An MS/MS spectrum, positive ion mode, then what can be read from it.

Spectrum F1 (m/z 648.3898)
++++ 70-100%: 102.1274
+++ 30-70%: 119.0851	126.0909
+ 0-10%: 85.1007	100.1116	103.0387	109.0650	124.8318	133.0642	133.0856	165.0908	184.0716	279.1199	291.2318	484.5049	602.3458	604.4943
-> Ranked ion formulas (unconfirmed): C39H54NO7+ 0.65. Top candidate: [M+H]+ of C39H53NO7. Under C39H54NO7+: fragments: 291.2318 C19H31O2+, 133.0642 C9H9O+, 126.0909 C7H12NO+, 119.0851 C9H11+, 103.0387 C4H7O3+, 102.1274 C6H16N+, 85.1007 C6H13+. RT = 14.9 min

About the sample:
Organism or sample type: Homo sapiens
Instrument: Orbitrap Eclipse
Study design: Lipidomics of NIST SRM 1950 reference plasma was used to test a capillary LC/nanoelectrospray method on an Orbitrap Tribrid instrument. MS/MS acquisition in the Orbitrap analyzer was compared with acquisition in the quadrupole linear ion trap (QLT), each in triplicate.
Sample metadata: material: plasma (NIST SRM 1950 reference material)
Dataset: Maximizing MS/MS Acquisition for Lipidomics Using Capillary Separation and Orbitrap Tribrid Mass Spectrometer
